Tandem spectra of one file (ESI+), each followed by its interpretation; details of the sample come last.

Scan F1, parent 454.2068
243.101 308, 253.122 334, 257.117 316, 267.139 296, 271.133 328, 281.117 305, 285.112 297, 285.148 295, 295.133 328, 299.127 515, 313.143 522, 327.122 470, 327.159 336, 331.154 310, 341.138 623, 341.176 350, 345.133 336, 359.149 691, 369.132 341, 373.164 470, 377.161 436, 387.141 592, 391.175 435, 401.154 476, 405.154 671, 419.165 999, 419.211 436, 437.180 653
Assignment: Ion formula C22H32NO9+; adduct and structure open. Estimated probability 1.00. RT 407 s.
Annotated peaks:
- 243.101 C15H15O3+
- 257.117 C16H17O3+ loss of C6H15NO6
- 271.133 C17H19O3+ loss of C5H13NO6
- 285.148 C18H21O3+ loss of C4H11NO6
- 295.133 C19H19O3+ loss of C3H13NO6
- 313.143 C19H21O4+ loss of C3H11NO5
- 327.122 C19H19O5+ loss of C3H13NO4
- 327.159 C20H23O4+ loss of C2H9NO5
- 331.154 C19H23O5+ loss of C3H9NO4
- 341.138 C20H21O5+ loss of C2H11NO4
- 341.176 C21H25O4+ loss of CH7NO5
- 345.133 C19H21O6+ loss of C3H11NO3
- 359.149 C20H23O6+ loss of C2H9NO3
- 369.132 C21H21O6+ loss of CH11NO3
- 373.164 C21H25O6+ loss of CH7NO3
- 377.161 C20H25O7+ loss of C2H7NO2
- 391.175 C21H27O7+ loss of CH5NO2
- 405.154 C21H25O8+ loss of CH7NO
- 437.180 C22H29O9+ loss of NH3

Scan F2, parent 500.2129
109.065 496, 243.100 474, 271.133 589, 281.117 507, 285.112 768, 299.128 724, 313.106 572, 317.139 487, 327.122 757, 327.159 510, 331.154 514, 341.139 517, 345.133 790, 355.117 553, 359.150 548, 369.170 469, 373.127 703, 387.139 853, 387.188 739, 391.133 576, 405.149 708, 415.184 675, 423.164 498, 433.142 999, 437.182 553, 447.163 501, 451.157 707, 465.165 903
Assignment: Ion formula C23H34NO11+; adduct and structure open. This scan alone may not settle the call. RT 405 s.

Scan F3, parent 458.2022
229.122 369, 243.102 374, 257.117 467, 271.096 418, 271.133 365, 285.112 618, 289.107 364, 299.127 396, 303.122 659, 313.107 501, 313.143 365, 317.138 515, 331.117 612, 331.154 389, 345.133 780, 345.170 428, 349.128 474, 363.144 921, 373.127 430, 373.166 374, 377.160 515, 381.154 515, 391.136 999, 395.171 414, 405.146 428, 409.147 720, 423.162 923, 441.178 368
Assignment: Ion C21H32NO10+, likely [M+NH4]+ of C21H28O10; structure open. Estimated probability 0.96. RT 391 s.
Annotated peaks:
- 229.122 C15H17O2+
- 243.102 C15H15O3+
- 299.127 C18H19O4+ loss of C3H13NO6
- 313.107 C18H17O5+ loss of C3H15NO5
- 313.143 C19H21O4+ loss of C2H11NO6
- 317.138 C18H21O5+ loss of C3H11NO5
- 331.117 C18H19O6+ loss of C3H13NO4
- 331.154 C19H23O5+ loss of C2H9NO5
- 345.133 C19H21O6+ loss of C2H11NO4
- 345.170 C20H25O5+ loss of CH7NO5
- 349.128 C18H21O7+ loss of C3H11NO3
- 363.144 C19H23O7+ loss of C2H9NO3
- 373.127 C20H21O7+ loss of CH11NO3
- 377.160 C20H25O7+ loss of CH7NO3
- 381.154 C19H25O8+ loss of C2H7NO2
- 395.171 C20H27O8+ loss of CH5NO2

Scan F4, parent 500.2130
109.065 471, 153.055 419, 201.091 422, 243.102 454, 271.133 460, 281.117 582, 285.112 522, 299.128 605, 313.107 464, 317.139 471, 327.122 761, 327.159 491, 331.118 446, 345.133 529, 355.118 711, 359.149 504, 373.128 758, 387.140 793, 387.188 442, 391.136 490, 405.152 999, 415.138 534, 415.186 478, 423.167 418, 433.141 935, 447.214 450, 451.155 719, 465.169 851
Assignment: Ion formula C23H34NO11+; adduct and structure open. Estimated probability 1.00. RT 393 s.
Annotated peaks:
- 109.065 C7H9O+
- 153.055 C8H9O3+
- 201.091 C13H13O2+
- 243.102 C15H15O3+
- 271.133 C17H19O3+
- 317.139 C18H21O5+ loss of C5H13NO6
- 327.159 C20H23O4+ loss of C3H11NO7
- 355.118 C20H19O6+ loss of C3H15NO5
- 359.149 C20H23O6+ loss of C3H11NO5
- 373.128 C20H21O7+ loss of C3H13NO4
- 415.138 C22H23O8+ loss of CH11NO3
- 423.167 C21H27O9+ loss of C2H7NO2

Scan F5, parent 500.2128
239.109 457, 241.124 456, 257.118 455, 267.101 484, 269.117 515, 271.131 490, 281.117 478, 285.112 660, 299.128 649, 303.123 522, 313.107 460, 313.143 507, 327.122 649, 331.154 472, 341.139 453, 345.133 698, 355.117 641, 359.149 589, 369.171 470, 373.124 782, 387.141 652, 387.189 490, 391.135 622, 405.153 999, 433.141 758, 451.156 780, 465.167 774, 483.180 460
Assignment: Ion formula probably C23H34NO11+. This scan alone may not settle the call. RT 399 s.

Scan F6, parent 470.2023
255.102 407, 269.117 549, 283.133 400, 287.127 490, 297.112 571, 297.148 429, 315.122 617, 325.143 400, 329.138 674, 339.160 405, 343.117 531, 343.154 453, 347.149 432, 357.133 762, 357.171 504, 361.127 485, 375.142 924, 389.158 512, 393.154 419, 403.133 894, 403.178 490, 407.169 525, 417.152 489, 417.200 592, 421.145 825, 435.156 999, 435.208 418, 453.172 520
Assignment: Ion formula C22H32NO10+; adduct and structure open. Estimated probability 1.00. RT 389 s.
Annotated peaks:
- 255.102 C16H15O3+
- 287.127 C17H19O4+ loss of C5H13NO6
- 297.148 C19H21O3+ loss of C3H11NO7
- 325.143 C20H21O4+ loss of C2H11NO6
- 329.138 C19H21O5+ loss of C3H11NO5
- 339.160 C21H23O4+ loss of CH9NO6
- 343.117 C19H19O6+ loss of C3H13NO4
- 343.154 C20H23O5+ loss of C2H9NO5
- 347.149 C19H23O6+ loss of C3H9NO4
- 357.133 C20H21O6+ loss of C2H11NO4
- 357.171 C21H25O5+ loss of CH7NO5
- 361.127 C19H21O7+ loss of C3H11NO3
- 375.142 C20H23O7+ loss of C2H9NO3
- 389.158 C21H25O7+ loss of CH7NO3
- 393.154 C20H25O8+ loss of C2H7NO2
- 407.169 C21H27O8+ loss of CH5NO2
- 417.200 C19H31NO9+•

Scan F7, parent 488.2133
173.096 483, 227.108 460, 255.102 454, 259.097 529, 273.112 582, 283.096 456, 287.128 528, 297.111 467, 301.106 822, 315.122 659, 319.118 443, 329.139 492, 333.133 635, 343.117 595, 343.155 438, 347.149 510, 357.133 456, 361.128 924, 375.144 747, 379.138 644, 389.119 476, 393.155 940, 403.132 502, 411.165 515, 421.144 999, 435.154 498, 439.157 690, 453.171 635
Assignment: Ion formula probably C22H34NO11+. Estimated probability 0.78. RT 398 s.
Annotated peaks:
- 173.096 C12H13O+
- 255.102 C16H15O3+
- 259.097 C15H15O4+
- 329.139 C19H21O5+ loss of C3H13NO6
- 343.117 C19H19O6+ loss of C3H15NO5
- 343.155 C20H23O5+ loss of C2H11NO6
- 347.149 C19H23O6+ loss of C3H11NO5
- 357.133 C20H21O6+ loss of C2H13NO5
- 361.128 C19H21O7+ loss of C3H13NO4
- 375.144 C20H23O7+ loss of C2H11NO4
- 379.138 C19H23O8+ loss of C3H11NO3
- 393.155 C20H25O8+ loss of C2H9NO3
- 411.165 C20H27O9+ loss of C2H7NO2

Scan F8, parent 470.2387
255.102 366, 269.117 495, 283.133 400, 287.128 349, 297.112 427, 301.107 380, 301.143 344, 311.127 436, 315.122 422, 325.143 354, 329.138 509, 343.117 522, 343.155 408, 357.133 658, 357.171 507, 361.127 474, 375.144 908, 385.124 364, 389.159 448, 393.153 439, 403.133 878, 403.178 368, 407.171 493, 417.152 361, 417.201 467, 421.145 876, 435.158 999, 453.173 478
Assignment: Ion formula C23H36NO9+; adduct and structure open. Some main peaks are unassigned, so the spectrum may be mixed. RT 389 s.

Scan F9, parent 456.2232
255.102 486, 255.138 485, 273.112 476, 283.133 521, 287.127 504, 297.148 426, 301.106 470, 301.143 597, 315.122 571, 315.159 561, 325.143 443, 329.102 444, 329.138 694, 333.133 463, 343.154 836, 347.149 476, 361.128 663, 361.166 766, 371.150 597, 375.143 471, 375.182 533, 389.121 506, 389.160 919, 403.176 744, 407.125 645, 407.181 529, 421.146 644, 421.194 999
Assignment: Ion C22H34NO9+, likely [M+NH4]+ of C22H30O9; structure open. Some main peaks are unassigned, so the spectrum may be mixed. RT 396 s.

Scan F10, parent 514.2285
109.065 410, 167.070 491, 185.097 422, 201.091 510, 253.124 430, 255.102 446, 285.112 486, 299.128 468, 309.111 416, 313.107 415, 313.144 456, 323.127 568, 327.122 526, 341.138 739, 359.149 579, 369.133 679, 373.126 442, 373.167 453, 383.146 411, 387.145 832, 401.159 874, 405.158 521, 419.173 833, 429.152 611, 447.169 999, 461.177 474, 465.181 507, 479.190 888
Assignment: Ion formula probably C24H36NO11+. This scan alone may not settle the call. RT 394 s.

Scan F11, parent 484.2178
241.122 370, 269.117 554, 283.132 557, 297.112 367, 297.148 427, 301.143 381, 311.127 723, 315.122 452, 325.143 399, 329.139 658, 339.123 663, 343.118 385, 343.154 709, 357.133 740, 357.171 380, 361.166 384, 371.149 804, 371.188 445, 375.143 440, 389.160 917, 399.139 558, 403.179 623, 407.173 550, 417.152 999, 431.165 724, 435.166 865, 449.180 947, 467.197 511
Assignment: Ion C23H34NO10+, likely [M+NH4]+ of C23H30O10; structure open. Estimated probability 0.94. RT 400 s.
Annotated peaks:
- 241.122 C16H17O2+
- 301.143 C18H21O4+ loss of C5H13NO6
- 325.143 C20H21O4+ loss of C3H13NO6
- 339.123 C20H19O5+ loss of C3H15NO5
- 343.154 C20H23O5+ loss of C3H11NO5
- 357.133 C20H21O6+ loss of C3H13NO4
- 357.171 C21H25O5+ loss of C2H9NO5
- 361.166 C20H25O6+ loss of C3H9NO4
- 371.149 C21H23O6+ loss of C2H11NO4
- 375.143 C20H23O7+ loss of C3H11NO3
- 389.160 C21H25O7+ loss of C2H9NO3
- 435.166 C22H27O9+ loss of CH7NO
- 449.180 C23H29O9+ loss of H2O + NH3

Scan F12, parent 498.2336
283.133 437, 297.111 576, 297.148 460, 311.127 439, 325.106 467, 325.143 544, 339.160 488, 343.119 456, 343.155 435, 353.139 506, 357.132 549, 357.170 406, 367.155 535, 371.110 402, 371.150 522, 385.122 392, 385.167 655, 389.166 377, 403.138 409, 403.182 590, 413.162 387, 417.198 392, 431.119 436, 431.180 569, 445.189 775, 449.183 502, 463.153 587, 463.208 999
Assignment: Ion formula C24H36NO10+; adduct and structure open. This scan alone may not settle the call. RT 390 s.

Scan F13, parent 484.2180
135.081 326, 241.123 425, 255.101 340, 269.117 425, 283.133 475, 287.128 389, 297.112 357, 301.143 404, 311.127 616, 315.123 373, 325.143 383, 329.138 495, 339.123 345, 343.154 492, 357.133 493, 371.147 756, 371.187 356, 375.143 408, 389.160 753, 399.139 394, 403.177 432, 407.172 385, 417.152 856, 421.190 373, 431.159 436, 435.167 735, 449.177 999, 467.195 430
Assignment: Ion C23H34NO10+, likely [M+NH4]+ of C23H30O10; structure open. Estimated probability 0.94. RT 406 s.
Annotated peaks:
- 135.081 C9H11O+
- 241.123 C16H17O2+
- 255.101 C16H15O3+
- 287.128 C17H19O4+ loss of C6H15NO6
- 301.143 C18H21O4+ loss of C5H13NO6
- 325.143 C20H21O4+ loss of C3H13NO6
- 339.123 C20H19O5+ loss of C3H15NO5
- 343.154 C20H23O5+ loss of C3H11NO5
- 357.133 C20H21O6+ loss of C3H13NO4
- 371.147 C21H23O6+ loss of C2H11NO4
- 375.143 C20H23O7+ loss of C3H11NO3
- 389.160 C21H25O7+ loss of C2H9NO3
- 403.177 C22H27O7+ loss of CH7NO3
- 407.172 C21H27O8+ loss of C2H7NO2
- 435.167 C22H27O9+ loss of CH7NO

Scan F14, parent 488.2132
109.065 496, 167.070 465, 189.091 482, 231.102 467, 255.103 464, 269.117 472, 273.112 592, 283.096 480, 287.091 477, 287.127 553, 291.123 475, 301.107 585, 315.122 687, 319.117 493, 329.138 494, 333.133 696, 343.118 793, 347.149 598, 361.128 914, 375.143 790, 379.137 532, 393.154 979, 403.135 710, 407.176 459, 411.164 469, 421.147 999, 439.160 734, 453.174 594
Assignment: Ion formula probably C22H34NO11+. Estimated probability 0.78. RT 389 s.
Annotated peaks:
- 109.065 C7H9O+
- 167.070 C9H11O3+
- 189.091 C12H13O2+
- 231.102 C14H15O3+
- 255.103 C19H13N+•
- 291.123 C16H19O5+ loss of C6H15NO6
- 329.138 C19H21O5+ loss of C3H13NO6
- 343.118 C19H19O6+ loss of C3H15NO5
- 347.149 C19H23O6+ loss of C3H11NO5
- 361.128 C19H21O7+ loss of C3H13NO4
- 375.143 C20H23O7+ loss of C2H11NO4
- 379.137 C19H23O8+ loss of C3H11NO3
- 393.154 C20H25O8+ loss of C2H9NO3
- 411.164 C20H27O9+ loss of C2H7NO2
- 421.147 C21H25O9+ loss of CH9NO2
- 439.160 C21H27O10+ loss of CH7NO
- 453.174 C22H29O10+ loss of H2O + NH3

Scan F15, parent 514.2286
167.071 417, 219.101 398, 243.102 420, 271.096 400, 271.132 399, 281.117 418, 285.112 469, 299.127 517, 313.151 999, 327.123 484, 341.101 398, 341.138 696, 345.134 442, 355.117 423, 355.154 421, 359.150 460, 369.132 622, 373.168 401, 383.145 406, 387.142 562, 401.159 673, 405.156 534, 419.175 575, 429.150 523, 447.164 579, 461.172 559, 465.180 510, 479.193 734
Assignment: Ion formula probably C24H36NO11+. Estimated probability 0.75. RT 400 s.
Annotated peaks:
- 167.071 C9H11O3+
- 219.101 C13H15O3+
- 243.102 C15H15O3+
- 271.096 C16H15O4+
- 271.132 C17H19O3+
- 281.117 C18H17O3+
- 313.151 C12H25O9+
- 355.154 C21H23O5+ loss of C3H13NO6
- 369.132 C21H21O6+ loss of C3H15NO5
- 387.142 C21H23O7+ loss of C3H13NO4
- 401.159 C22H25O7+ loss of C2H11NO4
- 405.156 C21H25O8+ loss of C3H11NO3
- 447.164 C23H27O9+ loss of CH9NO2
- 479.193 C24H31O10+ loss of H2O + NH3

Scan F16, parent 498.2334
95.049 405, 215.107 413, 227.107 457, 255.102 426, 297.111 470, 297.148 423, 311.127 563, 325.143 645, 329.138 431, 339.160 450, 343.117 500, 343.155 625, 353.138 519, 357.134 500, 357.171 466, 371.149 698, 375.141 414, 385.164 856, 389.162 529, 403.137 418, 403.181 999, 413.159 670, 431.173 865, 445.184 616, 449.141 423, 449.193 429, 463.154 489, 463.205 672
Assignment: Ion formula probably C24H36NO10+. RT 407 s.

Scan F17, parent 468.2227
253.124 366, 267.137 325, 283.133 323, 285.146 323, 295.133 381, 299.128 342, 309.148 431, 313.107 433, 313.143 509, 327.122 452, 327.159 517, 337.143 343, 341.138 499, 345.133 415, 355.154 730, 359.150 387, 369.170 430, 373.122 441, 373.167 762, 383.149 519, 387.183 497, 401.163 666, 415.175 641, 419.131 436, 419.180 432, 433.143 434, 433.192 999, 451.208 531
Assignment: Ion C23H34NO9+, likely [M+NH4]+ of C23H30O9; structure open. RT 395 s.

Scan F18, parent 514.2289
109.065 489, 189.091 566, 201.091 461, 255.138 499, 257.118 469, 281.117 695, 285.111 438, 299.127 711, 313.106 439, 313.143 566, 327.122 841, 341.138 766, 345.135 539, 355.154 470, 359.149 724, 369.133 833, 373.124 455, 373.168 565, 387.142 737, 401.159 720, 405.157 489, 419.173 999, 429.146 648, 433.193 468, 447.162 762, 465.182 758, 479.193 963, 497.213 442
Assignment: Ion formula C24H36NO11+; adduct and structure open. This scan alone may not settle the call. RT 408 s.

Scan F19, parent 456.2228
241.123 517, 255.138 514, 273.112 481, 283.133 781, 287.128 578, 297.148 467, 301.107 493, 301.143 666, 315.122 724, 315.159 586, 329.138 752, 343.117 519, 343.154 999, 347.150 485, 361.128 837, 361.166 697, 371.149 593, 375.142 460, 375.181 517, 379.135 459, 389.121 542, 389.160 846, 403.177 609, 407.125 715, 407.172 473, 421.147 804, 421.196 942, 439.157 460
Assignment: Ion formula C22H34NO9+; adduct and structure open. RT 390 s.

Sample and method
Source given for the study: environmental samples
Mass spectrometer: Q Exactive
Material: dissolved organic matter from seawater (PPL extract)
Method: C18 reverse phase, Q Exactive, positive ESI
Extract: solid phase extraction (PPL), methanol
Study: Lab ETNP 2017 and 2018
